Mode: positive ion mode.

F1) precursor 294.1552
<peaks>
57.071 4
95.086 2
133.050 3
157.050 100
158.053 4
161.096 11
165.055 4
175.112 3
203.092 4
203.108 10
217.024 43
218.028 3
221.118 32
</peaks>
[M+NH4]+ of C12H20O7, probably Triethyl citrate, CCOC(=O)CC(O)(CC(=O)OCC)C(=O)OCC. RT = 10.9 min.
Structure candidates for C12H20O7 [M+NH4]+, most likely first: 0.88 Triethyl citrate, CCOC(=O)CC(O)(CC(=O)OCC)C(=O)OCC; 0.12 something else

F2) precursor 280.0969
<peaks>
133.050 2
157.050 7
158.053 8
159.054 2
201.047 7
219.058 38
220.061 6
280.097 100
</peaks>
Tentative composition C18H16OP+. The selected precursor is its M+1 isotope peak. RT = 10.9 min

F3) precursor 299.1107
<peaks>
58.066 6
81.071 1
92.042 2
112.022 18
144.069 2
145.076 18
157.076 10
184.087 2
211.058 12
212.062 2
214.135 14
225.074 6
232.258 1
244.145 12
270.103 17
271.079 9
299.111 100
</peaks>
Mass differences fit C2H4 to 271.079. Main product ions: 271.079 C10H16NaO7+, 211.058 C8H12NaO5+. Composition C12H20NaO7+; not identified further. RT = 11.0 min

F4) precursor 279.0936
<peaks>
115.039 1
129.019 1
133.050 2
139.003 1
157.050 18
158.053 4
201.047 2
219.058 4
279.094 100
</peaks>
Tentative composition C18H16OP+. RT = 11.0 min

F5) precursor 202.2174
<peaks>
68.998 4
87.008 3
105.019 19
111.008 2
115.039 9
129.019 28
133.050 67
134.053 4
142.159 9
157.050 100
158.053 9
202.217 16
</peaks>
Tentative composition C12H28NO+. The call may need more than this one scan. Much of the strong signal is not assigned to this ion. RT = 11.0 min

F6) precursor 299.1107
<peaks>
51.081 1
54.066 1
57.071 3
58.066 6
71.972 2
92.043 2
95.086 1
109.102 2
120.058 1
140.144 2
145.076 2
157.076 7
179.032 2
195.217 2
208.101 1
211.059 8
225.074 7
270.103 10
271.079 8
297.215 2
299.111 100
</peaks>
Mass differences fit C2H4 to 271.079. Composition C12H20NaO7+; not identified further. RT = 11.1 min

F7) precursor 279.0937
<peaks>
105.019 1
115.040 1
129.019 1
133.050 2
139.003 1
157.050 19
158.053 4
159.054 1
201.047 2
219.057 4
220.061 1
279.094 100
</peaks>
Tentative composition C18H16OP+. RT = 11.1 min

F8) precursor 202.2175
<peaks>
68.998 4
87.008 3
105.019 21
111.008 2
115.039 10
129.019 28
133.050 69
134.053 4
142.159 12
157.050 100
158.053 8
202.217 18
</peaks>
Tentative composition C12H28NO+. The call may need more than this one scan. Much of the strong signal is not assigned to this ion. RT = 11.2 min

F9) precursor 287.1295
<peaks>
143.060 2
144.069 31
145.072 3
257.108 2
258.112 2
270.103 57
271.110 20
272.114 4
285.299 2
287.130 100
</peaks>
Mass differences fit NH3 to 270.103. Tentative composition C18H15N4+. RT = 11.2 min

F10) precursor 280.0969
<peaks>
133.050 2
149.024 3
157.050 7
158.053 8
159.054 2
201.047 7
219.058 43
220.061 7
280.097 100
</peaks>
Tentative composition C18H16OP+. The selected precursor is its M+1 isotope peak. RT = 11.3 min

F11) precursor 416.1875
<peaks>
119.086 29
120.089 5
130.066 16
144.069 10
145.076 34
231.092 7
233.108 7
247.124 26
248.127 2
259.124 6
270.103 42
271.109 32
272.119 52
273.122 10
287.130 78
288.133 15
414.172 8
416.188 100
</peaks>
By mass alone: 145.076 C9H9N2+, 130.066 C9H8N+, 119.086 C9H11+. RT = 11.3 min

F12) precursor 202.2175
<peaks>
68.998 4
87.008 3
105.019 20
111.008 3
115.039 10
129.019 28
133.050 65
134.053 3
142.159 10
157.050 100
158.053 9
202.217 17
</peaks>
Tentative composition C12H28NO+. The call may need more than this one scan. Much of the strong signal is not assigned to this ion. RT = 11.3 min

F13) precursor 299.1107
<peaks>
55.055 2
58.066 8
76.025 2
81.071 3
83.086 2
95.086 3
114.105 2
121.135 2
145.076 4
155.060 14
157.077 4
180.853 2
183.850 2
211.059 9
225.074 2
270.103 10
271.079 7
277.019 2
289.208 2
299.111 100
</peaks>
Mass differences fit C2H4 to 271.079. Composition C12H20NaO7+; not identified further. RT = 11.5 min

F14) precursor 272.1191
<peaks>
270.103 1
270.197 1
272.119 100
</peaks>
Composition C18H14N3+; not identified further. A better scan would help confirm this. RT = 11.5 min

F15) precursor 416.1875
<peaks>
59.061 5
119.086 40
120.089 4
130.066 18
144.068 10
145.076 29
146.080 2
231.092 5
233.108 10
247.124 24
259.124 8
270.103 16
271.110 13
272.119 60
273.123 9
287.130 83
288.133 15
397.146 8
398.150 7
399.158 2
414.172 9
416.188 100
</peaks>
By mass alone: 145.076 C9H9N2+, 130.066 C9H8N+, 119.086 C9H11+. RT = 11.5 min

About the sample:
Source: Homo sapiens
Instrument: Q Exactive
Study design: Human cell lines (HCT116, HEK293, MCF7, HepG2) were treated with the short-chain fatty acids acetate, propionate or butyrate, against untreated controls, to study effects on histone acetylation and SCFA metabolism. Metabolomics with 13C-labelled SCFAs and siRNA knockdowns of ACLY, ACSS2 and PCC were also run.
Time: 1 h
Treatment: Butyrate
Material: cultured cells
Study: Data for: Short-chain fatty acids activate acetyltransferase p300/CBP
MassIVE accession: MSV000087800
